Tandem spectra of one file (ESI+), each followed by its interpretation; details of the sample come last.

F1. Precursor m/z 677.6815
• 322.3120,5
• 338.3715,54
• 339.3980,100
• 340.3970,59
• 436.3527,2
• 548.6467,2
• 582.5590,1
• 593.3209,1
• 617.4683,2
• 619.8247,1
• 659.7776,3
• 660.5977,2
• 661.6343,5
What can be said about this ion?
Best ion formula, uncertain: C44H87N2O2+. The selected precursor is its M+2 isotope peak. It comes off at 38.7 min.

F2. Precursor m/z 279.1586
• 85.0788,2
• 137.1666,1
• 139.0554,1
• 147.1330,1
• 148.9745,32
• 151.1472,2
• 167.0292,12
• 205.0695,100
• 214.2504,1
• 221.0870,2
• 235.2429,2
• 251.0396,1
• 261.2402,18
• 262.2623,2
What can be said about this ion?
Ion formula C16H23O4+; adduct and structure open. This scan alone may not settle the call. Some main peaks are unassigned, so the spectrum may be mixed. It comes off at 38.8 min.

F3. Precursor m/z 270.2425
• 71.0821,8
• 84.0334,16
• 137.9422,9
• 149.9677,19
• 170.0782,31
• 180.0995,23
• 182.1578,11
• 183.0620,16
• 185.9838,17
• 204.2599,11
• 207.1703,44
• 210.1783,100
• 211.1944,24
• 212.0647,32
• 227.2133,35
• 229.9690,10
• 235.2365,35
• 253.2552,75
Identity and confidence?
Best ion formula, uncertain: C16H32NO2+. Some main peaks are unassigned, so the spectrum may be mixed. It comes off at 38.9 min.

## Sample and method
Sample origin: Homo sapiens
Mass spectrometer: LTQ Orbitrap Velos
This injection: time: 48 h; material: primary lung fibroblasts; method: lipidomics LC-MS/MS, positive mode, HSS T3, LTQ Orbitrap Velos; treatment: icMERS-CoV infection
Study: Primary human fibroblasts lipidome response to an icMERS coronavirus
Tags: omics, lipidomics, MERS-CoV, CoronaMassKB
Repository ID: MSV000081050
